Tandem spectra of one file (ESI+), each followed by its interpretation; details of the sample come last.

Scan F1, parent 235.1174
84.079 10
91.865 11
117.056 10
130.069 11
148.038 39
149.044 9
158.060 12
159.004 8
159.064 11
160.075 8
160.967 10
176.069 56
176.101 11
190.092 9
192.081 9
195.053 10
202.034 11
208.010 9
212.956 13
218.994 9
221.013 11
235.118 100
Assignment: Low-mass fragments fit 84.079 C5H10N+. Tentative formulas, best first: C11H15N4O2+ (42% of fragment height). Elutes at 0.5 min.

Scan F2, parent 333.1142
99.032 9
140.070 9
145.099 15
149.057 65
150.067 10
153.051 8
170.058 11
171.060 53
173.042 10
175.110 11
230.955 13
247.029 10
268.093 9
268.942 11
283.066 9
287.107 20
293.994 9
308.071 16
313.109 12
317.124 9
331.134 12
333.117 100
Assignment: Precursor loses CH2O2 to 287.107, C6H10O5 to 171.060, C6H12O6 to 153.051. Elutes at 1.0 min.

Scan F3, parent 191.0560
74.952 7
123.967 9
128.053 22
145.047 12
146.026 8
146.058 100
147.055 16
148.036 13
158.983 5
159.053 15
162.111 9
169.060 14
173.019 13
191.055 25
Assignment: Tentative formulas, best first: C8H7N4O2+ (42% of fragment height). Top candidate: [M+H]+ of C8H6N4O2. Elutes at 1.1 min.

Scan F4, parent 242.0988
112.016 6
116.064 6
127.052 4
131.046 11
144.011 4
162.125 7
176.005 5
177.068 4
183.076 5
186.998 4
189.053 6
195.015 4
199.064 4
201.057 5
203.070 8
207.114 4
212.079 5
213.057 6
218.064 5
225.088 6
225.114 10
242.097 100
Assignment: Tentative composition C9H17NNaO5+. This ion alone may not settle the call. Elutes at 1.1 min.

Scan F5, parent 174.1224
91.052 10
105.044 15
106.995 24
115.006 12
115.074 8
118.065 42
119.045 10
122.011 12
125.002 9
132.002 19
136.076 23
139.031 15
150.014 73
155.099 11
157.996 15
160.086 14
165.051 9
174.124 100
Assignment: Unknown. Elutes at 1.2 min.

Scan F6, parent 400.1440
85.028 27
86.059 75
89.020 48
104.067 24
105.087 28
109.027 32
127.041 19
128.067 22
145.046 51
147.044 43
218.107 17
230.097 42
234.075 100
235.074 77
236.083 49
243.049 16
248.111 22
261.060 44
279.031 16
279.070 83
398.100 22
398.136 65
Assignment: Low-mass fragments fit 86.059 C4H8NO+. Elutes at 1.2 min.

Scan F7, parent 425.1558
85.028 3
99.042 3
127.037 4
130.052 3
133.063 2
143.069 2
147.044 18 [C9H7O2+]
160.040 3
160.074 100 [C10H10NO+]
161.079 11
177.100 5 [C10H13N2O+]
202.085 15 [C12H12NO2+]
203.088 4
220.115 5 [C9H18NO5+]
246.080 12 [C6H16NO9+]
249.120 2
267.136 5 [C18H19O2+]
339.129 2
382.171 3
408.129 16 [C19H22NO9+ (loss of NH3)]
409.128 3
425.155 96 [C19H25N2O9+ (precursor)]
Assignment: Ion C19H25N2O9+, likely [M+H]+ of C19H24N2O9; structure open. Elutes at 1.2 min.

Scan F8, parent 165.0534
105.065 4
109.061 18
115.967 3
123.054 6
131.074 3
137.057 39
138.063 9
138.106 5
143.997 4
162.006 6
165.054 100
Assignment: Composition C9H9O3+; not identified further. This scan alone may not settle the call. Elutes at 1.5 min.

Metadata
Sample origin: Citrus sinensis
Instrument: maXis 4G
Preparation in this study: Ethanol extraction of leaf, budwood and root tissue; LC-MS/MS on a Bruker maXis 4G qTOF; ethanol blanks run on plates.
Run details: extract: ethanol; disease rating: 3; material: Budwood; genotype: rootstock Swingle; setting: orchard grove; strain: Valencia scion
Title: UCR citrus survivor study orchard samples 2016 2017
